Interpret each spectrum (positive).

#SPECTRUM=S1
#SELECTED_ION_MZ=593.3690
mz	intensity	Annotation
147.1170	0.043	C11H15+
157.1020	0.051	C12H13+
253.1951	0.346	C19H25+
254.1989	0.073
271.2060	1.000	C19H27O+
272.2090	0.216
355.2641	0.127	C24H35O2+
395.2954	0.041	C27H39O2+ loss of C6H14O7
413.3056	0.383	C27H41O3+ loss of C6H12O6
414.3090	0.124
431.3166	0.280	C27H43O4+ loss of C6H10O5
432.3185	0.070
//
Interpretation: Tentatively CC1C2C(CC3C4CC=C5CC(O)CCC5(C)C4CCC32C)OC12CCC(C)(COC1OC(CO)C(O)C(O)C1O)O2 or a related isomer (C33H52O9, [M+H]+). (p = 0.50). tR 297 s.

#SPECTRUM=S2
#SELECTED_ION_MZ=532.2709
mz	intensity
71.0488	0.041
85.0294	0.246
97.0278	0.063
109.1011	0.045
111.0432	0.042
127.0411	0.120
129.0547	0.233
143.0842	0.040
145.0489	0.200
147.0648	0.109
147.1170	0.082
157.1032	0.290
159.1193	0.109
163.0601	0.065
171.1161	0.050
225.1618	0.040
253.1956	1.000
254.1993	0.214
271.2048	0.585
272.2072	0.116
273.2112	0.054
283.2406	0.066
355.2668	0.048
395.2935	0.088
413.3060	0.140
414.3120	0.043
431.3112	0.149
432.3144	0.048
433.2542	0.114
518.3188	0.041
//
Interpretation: Small ions: 147.1170 C11H15+, 85.0294 C4H5O2+. tR 298 s.

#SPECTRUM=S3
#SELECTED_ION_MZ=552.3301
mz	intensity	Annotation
86.0981	0.062
104.1077	0.163	C5H14NO+
184.0730	1.000	C9H12O4+•
185.0761	0.092
279.0403	0.058
534.3160	0.085
552.3307	0.124	C26H51NO9P+ precursor
//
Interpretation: Tentatively the lipid LPC 18:2;O2 (C26H50NO9P, [M+H]+). This scan alone may not settle the call. (p = 0.70). tR 320 s.

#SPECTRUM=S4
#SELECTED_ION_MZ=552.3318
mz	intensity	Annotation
104.1084	0.227	C5H14NO+
125.0008	0.051	C2H6O4P+
184.0736	1.000	C5H15NO4P+
185.0769	0.051
258.1111	0.054	C8H21NO6P+
412.2098	0.052	C17H35NO8P+ loss of C9H16O
534.3174	0.063
552.3294	0.110	C26H51NO9P+ precursor
//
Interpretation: Tentatively the lipid LPC 18:2;O2 (C26H50NO9P, [M+H]+). (p = 0.88). tR 323 s.

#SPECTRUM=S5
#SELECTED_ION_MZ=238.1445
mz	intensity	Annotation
109.0657	0.080	C7H9O+ loss of C6H11NO2
119.0857	0.070	C9H11+ loss of C4H9NO3
136.1125	0.250	C9H14N+ loss of C4H6O3
148.0772	0.220	C9H10NO+ loss of C4H10O2
149.0854	0.043
150.1303	0.042
178.1231	1.000	C11H16NO+ loss of C2H4O2
179.1269	0.105
238.1420	0.097	C13H20NO3+ precursor
//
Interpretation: C13H20NO3+; most likely C13H19NO3 as [M+H]+. No structure assigned. This scan alone may not settle the call. (p = 0.82). tR 325 s.

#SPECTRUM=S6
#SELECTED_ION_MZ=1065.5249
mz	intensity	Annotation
115.0394	0.058	C5H7O3+
120.0430	0.064
127.0380	0.078
133.0500	0.144	C5H9O4+
134.0530	0.072
145.0487	0.077
147.0667	0.078	C6H11O4+
203.1456	0.155
223.1670	0.117
231.1723	0.065
271.2071	0.094	C19H27O+
413.3075	0.146	C27H41O3+
423.3284	0.058	C29H43O2+
431.3137	0.223
432.3152	0.085
433.3115	0.071	C30H41O2+
435.3219	0.082
441.3247	0.058	C25H45O6+
451.3203	0.211
452.3211	0.099
453.3393	0.107	C30H45O3+
469.3333	0.665	C30H45O4+
470.3275	0.194	C26H46O7+•
471.3422	0.079
472.3483	0.058
487.3428	0.562	C30H47O5+
488.3463	0.128
573.3521	0.070
591.3656	0.180
592.3726	0.119
601.3708	0.067
608.3967	0.091	C34H56O9+•
609.3921	0.092
610.3774	0.064
619.3802	0.074
1065.5255	1.000	C54H81O21+ precursor
//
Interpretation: Ion formula probably C54H81O21+. This scan alone may not settle the call. (p = 0.78). tR 327 s.
Ranked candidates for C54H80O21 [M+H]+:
- avenacin A-2, CC1(C=O)CC2C(C)(CC1OC(=O)c1ccccc1)C(O)CC1(C)C3(C)CCC4C(C)(CO)C(OC5OCC(OC6OC(CO)C(O)C(O)C6O)C(O)C5OC5OC(CO)C(O)C(O)C5O)CCC4(C)C3CC3OC321, p=11%
- CC1(C=O)CC2(O)C(C)(CCC3(C)C4(C)CCC5C(C)(CO)C(OC6OCC(OC7OC(CO)C(O)C(O)C7O)C(O)C6OC6OC(CO)C(O)C(O)C6O)CCC5(C)C4CC4OC432)CC1OC(=O)c1ccccc1, p=11%
- not listed, p=78%

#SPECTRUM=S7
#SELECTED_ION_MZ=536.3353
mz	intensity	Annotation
104.1077	0.218	C5H14NO+
124.9993	0.053	C2H6O4P+
184.0734	1.000	C5H15NO4P+
185.0777	0.068
518.3239	0.071	C26H49NO7P+ loss of H2O
536.3353	0.268	C26H51NO8P+ precursor
//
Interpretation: Tentatively the lipid LPC 18:2;O (C26H50NO8P, [M+H]+). (p = 0.94). tR 338 s.

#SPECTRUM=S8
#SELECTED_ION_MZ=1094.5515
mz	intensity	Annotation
133.0485	0.085
134.0601	0.526	C8H8NO+
135.0653	0.073
145.0487	0.084
152.0373	0.055
152.0713	1.000	C8H10NO2+
177.0502	0.048
223.1695	0.059	C14H23O2+
259.0781	0.067
296.1138	0.063	C14H18NO6+
353.2327	0.059	C20H33O5+
365.1076	0.148	C24H15NO3+•
428.1537	0.112
441.3411	0.057
451.3152	0.115
469.3311	0.257	C30H45O4+
470.3404	0.068
487.3494	0.053
590.2072	0.075
620.3946	0.066
638.4064	0.103	C38H56NO7+
639.4161	0.055
1094.5500	0.376	C55H84NO21+ precursor
//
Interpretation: Tentatively avenacin A-1, CNc1ccccc1C(=O)OC1CC2(C)C(O)CC3(C)C4(C)CCC5C(C)(CO)C(OC6OCC(OC7OC(CO)C(O)C(O)C7O)C(O)C6OC6OC(CO)C(O)C(O)C6O)CCC5(C)C4CC4OC43C2CC1(C)C=O or a related isomer (C55H83NO21, [M+H]+). Class: Prenol lipids. (p = 0.55). tR 340 s.
Ranked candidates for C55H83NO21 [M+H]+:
- avenacin A-1, CNc1ccccc1C(=O)OC1CC2(C)C(O)CC3(C)C4(C)CCC5C(C)(CO)C(OC6OCC(OC7OC(CO)C(O)C(O)C7O)C(O)C6OC6OC(CO)C(O)C(O)C6O)CCC5(C)C4CC4OC43C2CC1(C)C=O, p=55%
- CNc1ccccc1C(=O)OC1CC2(C)CCC3(C)C4(C)CCC5C(C)(CO)C(OC6OCC(OC7OC(CO)C(O)C(O)C7O)C(O)C6OC6OC(CO)C(O)C(O)C6O)CCC5(C)C4CC4OC43C2(O)CC1(C)C=O, p=11%
- CNc1ccc(C(=O)OC2CC3(C)CCC4(C)C5(C)CCC6C(C)(CO)C(OC7OCC(OC8OC(CO)C(O)C(O)C8O)C(O)C7OC7OC(CO)C(O)C(O)C7O)CCC6(C)C5CC5OC54C3(O)CC2(C)C=O)cc1, p=10%
- not listed, p=24%

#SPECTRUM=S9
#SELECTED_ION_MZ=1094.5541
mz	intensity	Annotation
133.0514	0.058
134.0604	0.626	C8H8NO+
135.0635	0.057
145.0501	0.080	C6H9O4+
152.0711	1.000	C8H10NO2+
153.0744	0.084
241.0718	0.040	C11H13O6+
259.0816	0.045	C11H15O7+
296.1133	0.075	C14H18NO6+
428.1550	0.062
451.3216	0.088	C30H43O3+
469.3328	0.218	C30H45O4+
470.3352	0.067
487.3424	0.195	C30H47O5+
488.3456	0.061
590.2079	0.086
620.3942	0.076
638.4058	0.165	C38H56NO7+
639.4091	0.072
1094.5553	0.323	C55H84NO21+ precursor
//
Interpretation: Tentatively avenacin A-1, CNc1ccccc1C(=O)OC1CC2(C)C(O)CC3(C)C4(C)CCC5C(C)(CO)C(OC6OCC(OC7OC(CO)C(O)C(O)C7O)C(O)C6OC6OC(CO)C(O)C(O)C6O)CCC5(C)C4CC4OC43C2CC1(C)C=O or a related isomer (C55H83NO21, [M+H]+). (p = 0.56). tR 343 s.
Ranked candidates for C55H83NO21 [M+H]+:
- avenacin A-1, CNc1ccccc1C(=O)OC1CC2(C)C(O)CC3(C)C4(C)CCC5C(C)(CO)C(OC6OCC(OC7OC(CO)C(O)C(O)C7O)C(O)C6OC6OC(CO)C(O)C(O)C6O)CCC5(C)C4CC4OC43C2CC1(C)C=O, p=56%
- CNc1ccccc1C(=O)OC1CC2(C)CCC3(C)C4(C)CCC5C(C)(CO)C(OC6OCC(OC7OC(CO)C(O)C(O)C7O)C(O)C6OC6OC(CO)C(O)C(O)C6O)CCC5(C)C4CC4OC43C2(O)CC1(C)C=O, p=11%
- CNc1ccc(C(=O)OC2CC3(C)CCC4(C)C5(C)CCC6C(C)(CO)C(OC7OCC(OC8OC(CO)C(O)C(O)C8O)C(O)C7OC7OC(CO)C(O)C(O)C7O)CCC6(C)C5CC5OC54C3(O)CC2(C)C=O)cc1, p=10%
- not listed, p=23%

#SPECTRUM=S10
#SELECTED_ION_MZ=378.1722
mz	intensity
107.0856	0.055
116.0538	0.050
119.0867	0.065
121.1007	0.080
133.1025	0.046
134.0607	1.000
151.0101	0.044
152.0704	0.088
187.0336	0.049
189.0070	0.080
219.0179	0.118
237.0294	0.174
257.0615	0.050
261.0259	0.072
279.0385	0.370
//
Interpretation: Small ions: 119.0867 C9H11+, 107.0856 C8H11+. tR 344 s.

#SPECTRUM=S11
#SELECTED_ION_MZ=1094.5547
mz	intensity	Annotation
133.0508	0.046	C5H9O4+
134.0604	0.666	C8H8NO+
135.0638	0.070
145.0491	0.065
152.0711	1.000	C8H10NO2+
153.0741	0.092
266.1034	0.041	C13H16NO5+
296.1136	0.066	C14H18NO6+
428.1561	0.061	C19H26NO10+
451.3214	0.059	C30H43O3+
469.3318	0.138	C30H45O4+
470.3368	0.044
487.3422	0.163	C30H47O5+
488.3456	0.057
590.2082	0.073
620.3961	0.055	C38H54NO6+
638.4061	0.170	C38H56NO7+
639.4072	0.069
1094.5526	0.269	C55H84NO21+ precursor
//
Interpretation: Tentatively avenacin A-1, CNc1ccccc1C(=O)OC1CC2(C)C(O)CC3(C)C4(C)CCC5C(C)(CO)C(OC6OCC(OC7OC(CO)C(O)C(O)C7O)C(O)C6OC6OC(CO)C(O)C(O)C6O)CCC5(C)C4CC4OC43C2CC1(C)C=O or a related isomer (C55H83NO21, [M+H]+). Class: Prenol lipids. (p = 0.56). tR 345 s.
Ranked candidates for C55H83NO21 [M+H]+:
- avenacin A-1, CNc1ccccc1C(=O)OC1CC2(C)C(O)CC3(C)C4(C)CCC5C(C)(CO)C(OC6OCC(OC7OC(CO)C(O)C(O)C7O)C(O)C6OC6OC(CO)C(O)C(O)C6O)CCC5(C)C4CC4OC43C2CC1(C)C=O, p=56%
- CNc1ccccc1C(=O)OC1CC2(C)CCC3(C)C4(C)CCC5C(C)(CO)C(OC6OCC(OC7OC(CO)C(O)C(O)C7O)C(O)C6OC6OC(CO)C(O)C(O)C6O)CCC5(C)C4CC4OC43C2(O)CC1(C)C=O, p=11%
- CNc1ccc(C(=O)OC2CC3(C)CCC4(C)C5(C)CCC6C(C)(CO)C(OC7OCC(OC8OC(CO)C(O)C(O)C8O)C(O)C7OC7OC(CO)C(O)C(O)C7O)CCC6(C)C5CC5OC54C3(O)CC2(C)C=O)cc1, p=10%
- not listed, p=23%

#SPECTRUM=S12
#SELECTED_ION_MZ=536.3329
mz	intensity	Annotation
104.1080	0.152	C5H14NO+
125.0001	0.050	C2H6O4P+
184.0736	1.000	C5H15NO4P+
185.0774	0.055
516.3088	0.050
534.3194	0.226
//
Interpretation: C26H51NO8P+; most likely C26H50NO8P as [M+H]+. No structure assigned. (p = 0.98). tR 358 s.

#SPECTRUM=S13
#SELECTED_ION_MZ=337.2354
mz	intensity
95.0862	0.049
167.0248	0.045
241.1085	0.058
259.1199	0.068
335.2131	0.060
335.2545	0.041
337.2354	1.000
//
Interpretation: Ion formula probably C18H34NaO4+. This scan alone may not settle the call. tR 380 s.

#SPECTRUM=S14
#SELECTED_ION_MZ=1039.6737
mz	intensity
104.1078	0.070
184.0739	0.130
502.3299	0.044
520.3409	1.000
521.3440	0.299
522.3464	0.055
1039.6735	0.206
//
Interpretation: Ion formula probably C52H101N2O14P2+. Some main peaks are unassigned, so the spectrum may be mixed. tR 410 s.

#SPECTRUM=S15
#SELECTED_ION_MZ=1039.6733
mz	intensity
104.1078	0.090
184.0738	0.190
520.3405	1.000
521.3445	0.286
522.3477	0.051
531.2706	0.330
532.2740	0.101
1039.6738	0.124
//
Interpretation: Ion formula probably C52H101N2O14P2+. Some main peaks are unassigned, so the spectrum may be mixed. tR 411 s.

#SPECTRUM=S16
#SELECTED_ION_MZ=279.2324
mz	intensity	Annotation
67.0563	0.376
79.0550	0.157	C6H7+
81.0715	0.561
82.0742	0.064
86.0976	0.063
93.0709	0.205	C7H9+ loss of C11H22O2
95.0862	1.000	C7H11+ loss of C11H20O2
97.0643	0.060	C6H9O+ loss of C12H22O
104.1065	0.060
105.0702	0.158	C8H9+ loss of C10H22O2
107.0875	0.180
109.1021	0.790	C8H13+ loss of C10H18O2
110.1059	0.068
121.1026	0.163	C9H13+ loss of C9H18O2
123.1167	0.389	C9H15+ loss of C9H16O2
124.9980	0.072
131.0450	0.057
131.0827	0.112
133.1018	0.131	C10H13+ loss of C8H18O2
135.1171	0.185	C10H15+ loss of C8H16O2
136.9315	0.073
137.1336	0.144	C10H17+ loss of C8H14O2
145.1007	0.137
147.1193	0.121
149.0135	0.058
159.1166	0.072
162.9503	0.061
163.1476	0.069
173.1341	0.058
184.0731	0.149
189.0574	0.180
190.9626	0.109
216.9818	0.071
223.1691	0.055
260.0761	0.063
279.2345	0.096	C18H31O2+ precursor
//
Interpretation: Likely the lipid FA 18:3 (C18H30O2, [M+H]+). (p = 0.79). tR 414 s.

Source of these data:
Source given for the study: food metagenome
MS platform: maXis
Study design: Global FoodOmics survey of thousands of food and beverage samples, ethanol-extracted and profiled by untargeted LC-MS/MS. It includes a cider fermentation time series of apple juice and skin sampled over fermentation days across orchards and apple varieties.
Sample: extract: ethanol-water; material: food; method: C18 reverse phase, positive ESI, maXis Impact HD
Study: GFOP - Food - Plate1-26;28
Accession: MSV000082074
